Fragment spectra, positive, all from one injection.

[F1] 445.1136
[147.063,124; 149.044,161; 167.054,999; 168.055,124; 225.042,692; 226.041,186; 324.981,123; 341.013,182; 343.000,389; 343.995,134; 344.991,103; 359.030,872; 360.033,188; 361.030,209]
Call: Reads as siloxane background ion. Retention 12.6 min.

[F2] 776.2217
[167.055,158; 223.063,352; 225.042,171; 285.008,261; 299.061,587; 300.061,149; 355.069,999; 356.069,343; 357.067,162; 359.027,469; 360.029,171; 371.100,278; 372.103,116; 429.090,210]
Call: Reads as siloxane background ion. Retention 13.5 min.

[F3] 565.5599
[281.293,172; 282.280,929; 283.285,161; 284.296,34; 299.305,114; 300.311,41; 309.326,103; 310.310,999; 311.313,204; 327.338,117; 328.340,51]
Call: Tentatively N-[2-(hexadecanoylamino)ethyl]octadecanamide, CCCCCCCCCCCCCCCCCC(=O)NCCNC(=O)CCCCCCCCCCCCCCC or a related isomer (C36H72N2O2, [M+H]+). Likely class: Fatty Acyls. Retention 14.1 min.
Peak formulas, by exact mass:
- 327.338 = C20H43N2O+
- 310.310 = C20H40NO+
- 309.326 = C20H41N2+
- 299.305 = C18H39N2O+
- 282.280 = C18H36NO+
- 281.293 = C18H37N2+
Structure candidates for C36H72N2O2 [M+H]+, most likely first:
- 43% N-[2-(hexadecanoylamino)ethyl]octadecanamide, CCCCCCCCCCCCCCCCCC(=O)NCCNC(=O)CCCCCCCCCCCCCCC
- 57% something else

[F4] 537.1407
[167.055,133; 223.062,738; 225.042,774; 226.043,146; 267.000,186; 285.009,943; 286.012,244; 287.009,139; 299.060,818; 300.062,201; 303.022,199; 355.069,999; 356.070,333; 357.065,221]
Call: Reads as siloxane background ion. Retention 10.0 min.

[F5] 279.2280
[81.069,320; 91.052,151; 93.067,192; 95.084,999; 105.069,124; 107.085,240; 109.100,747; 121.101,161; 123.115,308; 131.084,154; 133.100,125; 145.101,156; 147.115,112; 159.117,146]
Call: Probably FA 18:3, C18H30O2, as [M+H]+. Retention 8.2 min.
Peak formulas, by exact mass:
- 147.115 = C11H15+
- 145.101 = C11H13+
- 133.100 = C10H13+
- 131.084 = C10H11+
- 123.115 = C9H15+
- 121.101 = C9H13+
- 109.100 = C8H13+
- 107.085 = C8H11+
- 105.069 = C8H9+
- 95.084 = C7H11+
- 81.069 = C6H9+

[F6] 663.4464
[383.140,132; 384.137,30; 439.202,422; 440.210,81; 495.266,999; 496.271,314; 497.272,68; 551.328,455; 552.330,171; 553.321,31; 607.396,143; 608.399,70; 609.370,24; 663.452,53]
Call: [M+H]+ of C42H63O4P, probably Tris(2,4-di-tert-butylphenyl)phosphate, CC(C)(C)c1ccc(OP(=O)(Oc2ccc(C(C)(C)C)cc2C(C)(C)C)Oc2ccc(C(C)(C)C)cc2C(C)(C)C)c(C(C)(C)C)c1. Likely class: Organic phosphoric acids and derivatives. Retention 15.7 min.
Peak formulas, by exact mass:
- 663.452 = C42H64O4P+ (precursor)
- 607.396 = C38H56O4P+ loss of C4H8
- 551.328 = C34H48O4P+
- 495.266 = C30H40O4P+
- 439.202 = C26H32O4P+
- 383.140 = C22H24O4P+
Structure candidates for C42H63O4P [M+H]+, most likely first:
- 84% Tris(2,4-di-tert-butylphenyl)phosphate, CC(C)(C)c1ccc(OP(=O)(Oc2ccc(C(C)(C)C)cc2C(C)(C)C)Oc2ccc(C(C)(C)C)cc2C(C)(C)C)c(C(C)(C)C)c1
- 16% something else

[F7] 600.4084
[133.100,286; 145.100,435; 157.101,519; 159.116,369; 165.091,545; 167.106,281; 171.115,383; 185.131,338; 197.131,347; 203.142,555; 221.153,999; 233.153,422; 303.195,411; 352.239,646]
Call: A weak lead: LPC 24:4, C32H58NO7P, [M+H]+. This scan alone may not settle the call. Retention 8.8 min.
Peak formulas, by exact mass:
- 303.195 = C19H27O3+
- 233.153 = C15H21O2+
- 221.153 = C14H21O2+
- 203.142 = C14H19O+
- 185.131 = C14H17+
- 171.115 = C13H15+
- 167.106 = C10H15O2+
- 165.091 = C10H13O2+
- 159.116 = C12H15+
- 157.101 = C12H13+
- 145.100 = C11H13+
- 133.100 = C10H13+

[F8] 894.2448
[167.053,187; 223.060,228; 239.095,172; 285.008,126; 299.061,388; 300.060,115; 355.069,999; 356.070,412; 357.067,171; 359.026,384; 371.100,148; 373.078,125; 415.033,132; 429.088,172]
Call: Reads as siloxane background ion. Retention 14.3 min.

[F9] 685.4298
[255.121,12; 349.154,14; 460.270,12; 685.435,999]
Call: Ion formula probably C42H63NaO4P+. Another ion of the same compound would help confirm this. Retention 16.5 min.

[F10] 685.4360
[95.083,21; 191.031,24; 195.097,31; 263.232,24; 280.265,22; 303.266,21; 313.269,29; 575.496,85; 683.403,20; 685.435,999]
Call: Ion formula probably C42H63NaO4P+. Another ion of the same compound would help confirm this. Retention 14.7 min.

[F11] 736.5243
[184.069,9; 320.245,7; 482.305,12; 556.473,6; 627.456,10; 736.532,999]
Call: A weak lead: PC O-34:6, C42H74NO7P, [M+H]+. This scan alone may not settle the call. Retention 12.3 min.
Peak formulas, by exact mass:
- 736.532 = C42H75NO7P+ (precursor)
- 556.473 = C36H62NO3+

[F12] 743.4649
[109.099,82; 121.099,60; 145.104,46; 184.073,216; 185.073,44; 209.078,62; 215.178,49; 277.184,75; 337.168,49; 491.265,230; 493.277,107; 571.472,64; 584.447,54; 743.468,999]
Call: Ion formula probably C38H68N2O10P+. This scan alone may not settle the call. Retention 11.7 min.
Peak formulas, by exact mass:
- 743.468 = C38H68N2O10P+ (precursor)
- 215.178 = C16H23+
- 209.078 = C6H13N2O6+
- 184.073 = C5H15NO4P+
- 121.099 = C9H13+
- 109.099 = C8H13+

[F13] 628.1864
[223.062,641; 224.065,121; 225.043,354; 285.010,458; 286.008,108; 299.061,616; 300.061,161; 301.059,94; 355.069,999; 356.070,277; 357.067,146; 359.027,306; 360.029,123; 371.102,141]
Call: Reads as siloxane background ion. Retention 11.4 min.

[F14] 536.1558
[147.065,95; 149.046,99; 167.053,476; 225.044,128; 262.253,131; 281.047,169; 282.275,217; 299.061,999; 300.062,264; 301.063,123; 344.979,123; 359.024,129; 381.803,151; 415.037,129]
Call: Reads as siloxane background ion. This scan alone may not settle the call. Retention 14.5 min.

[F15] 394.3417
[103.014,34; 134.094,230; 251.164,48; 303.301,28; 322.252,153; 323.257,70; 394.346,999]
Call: Likely formula C28H43N ([M+H]+, ion C28H44N+). Retention 13.4 min.

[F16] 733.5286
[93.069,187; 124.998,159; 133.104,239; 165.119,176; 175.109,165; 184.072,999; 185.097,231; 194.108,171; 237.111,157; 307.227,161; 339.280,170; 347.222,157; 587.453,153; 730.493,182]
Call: A weak lead: SM 37:7;O2, C42H73N2O6P, [M+H]+. Retention 12.0 min.
Peak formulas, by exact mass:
- 185.097 = C13H13O+
- 184.072 = C5H15NO4P+
- 175.109 = C7H15N2O3+
- 93.069 = C7H9+

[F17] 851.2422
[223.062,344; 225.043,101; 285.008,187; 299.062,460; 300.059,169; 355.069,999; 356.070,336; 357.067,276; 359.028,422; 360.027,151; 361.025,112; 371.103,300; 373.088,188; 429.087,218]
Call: Reads as siloxane background ion. Retention 14.3 min.

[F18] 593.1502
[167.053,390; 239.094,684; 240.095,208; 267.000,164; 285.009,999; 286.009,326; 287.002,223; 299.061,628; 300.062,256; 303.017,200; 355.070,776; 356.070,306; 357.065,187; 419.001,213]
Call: Reads as siloxane background ion. Retention 11.5 min.

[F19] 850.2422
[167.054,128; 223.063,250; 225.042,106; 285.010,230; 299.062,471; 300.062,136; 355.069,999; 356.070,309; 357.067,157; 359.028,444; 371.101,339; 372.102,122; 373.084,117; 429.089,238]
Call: Reads as siloxane background ion. Retention 14.3 min.

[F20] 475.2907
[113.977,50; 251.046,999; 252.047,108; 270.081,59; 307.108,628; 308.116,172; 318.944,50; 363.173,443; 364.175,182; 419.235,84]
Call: [M+H]+ of C28H43O4P; best candidate, uncertain: bis(2,4-ditert-butylphenyl) hydrogen phosphate, CC(C)(C)c1ccc(OP(=O)(O)Oc2ccc(C(C)(C)C)cc2C(C)(C)C)c(C(C)(C)C)c1. Likely class: Organic phosphoric acids and derivatives. Retention 8.2 min.
Peak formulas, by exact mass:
- 419.235 = C24H36O4P+ loss of C4H8
- 363.173 = C20H28O4P+
- 307.108 = C16H20O4P+
Structure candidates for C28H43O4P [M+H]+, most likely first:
- 56% bis(2,4-ditert-butylphenyl) hydrogen phosphate, CC(C)(C)c1ccc(OP(=O)(O)Oc2ccc(C(C)(C)C)cc2C(C)(C)C)c(C(C)(C)C)c1
- 44% something else

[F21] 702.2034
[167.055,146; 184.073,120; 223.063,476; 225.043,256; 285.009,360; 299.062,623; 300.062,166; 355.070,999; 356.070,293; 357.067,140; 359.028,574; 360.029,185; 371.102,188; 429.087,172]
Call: Reads as siloxane background ion. Retention 12.6 min.

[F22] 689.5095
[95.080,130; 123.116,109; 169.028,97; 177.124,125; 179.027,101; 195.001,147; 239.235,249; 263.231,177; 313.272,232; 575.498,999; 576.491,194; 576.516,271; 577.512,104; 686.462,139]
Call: Likely formula C38H73O8P ([M+H]+, ion C38H74O8P+). Retention 12.1 min.
Peak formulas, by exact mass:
- 313.272 = C19H37O3+
- 239.235 = C16H31O+
- 123.116 = C9H15+
Structure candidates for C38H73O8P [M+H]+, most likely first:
- 30% CCCCCCCCC=CCCCCCCCC(=O)OC(COC(=O)CCCCCCCCCCCCCCC)COP(=O)(O)OC
- 5% CCCCCCCCCC=CCCCCCCCC(=O)OC(COC(=O)CCCCCCCCCCCCCC)COP(=O)(O)OC
- 4% CCCCCCC=CCCCCCCCC(=O)OC(COC(=O)CCCCCCCCCCCCCCCCC)COP(=O)(O)OC
- 4% CCCCCCCC=CCCCCCCCC(=O)OC(COC(=O)CCCCCCCCCCCCCCCC)COP(=O)(O)OC
- 4% CCCCCCCCC=CCCCCCCCCCCCC(=O)OC(COC(=O)CCCCCCCCCCC)COP(=O)(O)OC
- 53% something else

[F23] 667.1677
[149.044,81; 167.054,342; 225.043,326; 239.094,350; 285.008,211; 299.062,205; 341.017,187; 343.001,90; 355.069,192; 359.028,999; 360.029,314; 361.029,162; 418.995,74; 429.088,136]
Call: Reads as siloxane background ion. Retention 12.6 min.

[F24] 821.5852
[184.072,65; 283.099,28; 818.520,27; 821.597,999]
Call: Ion formula probably C46H82N2O8P+. Retention 11.9 min.
Peak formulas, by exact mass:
- 184.072 = C5H15NO4P+

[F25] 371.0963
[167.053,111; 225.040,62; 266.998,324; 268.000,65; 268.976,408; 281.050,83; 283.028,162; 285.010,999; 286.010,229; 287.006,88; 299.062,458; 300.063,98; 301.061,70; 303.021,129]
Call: Reads as siloxane background ion. Retention 11.4 min.

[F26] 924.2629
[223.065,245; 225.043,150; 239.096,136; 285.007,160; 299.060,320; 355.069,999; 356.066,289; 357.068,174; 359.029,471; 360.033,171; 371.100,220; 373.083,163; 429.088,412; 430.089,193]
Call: Reads as siloxane background ion. Retention 15.1 min.

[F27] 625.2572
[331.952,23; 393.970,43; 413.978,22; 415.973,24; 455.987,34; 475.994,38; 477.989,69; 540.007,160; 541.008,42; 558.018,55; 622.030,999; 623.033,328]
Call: Ion formula probably C36H37N2O8+. Much of the strong signal is not assigned to this ion. Retention 9.0 min.

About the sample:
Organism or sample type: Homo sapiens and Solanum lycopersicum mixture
Instrument: maXis
Preparation in this study: Extraction in 70/30 MeOH/water, Oasis HLB SPE, resuspension with amitriptyline internal standard. UHPLC on Kinetex C18 or C18 polar columns, Maxis II qTOF, positive mode, triplicate injections.
Study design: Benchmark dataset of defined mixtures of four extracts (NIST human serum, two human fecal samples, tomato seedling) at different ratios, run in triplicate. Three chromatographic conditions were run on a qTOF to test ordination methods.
Sample: material: mixture of human serum (NIST SRM 1950), human fecal extracts and tomato seedling extract; serum percent: 25; extract: 70/30 methanol/water, SPE Oasis HLB
Dataset: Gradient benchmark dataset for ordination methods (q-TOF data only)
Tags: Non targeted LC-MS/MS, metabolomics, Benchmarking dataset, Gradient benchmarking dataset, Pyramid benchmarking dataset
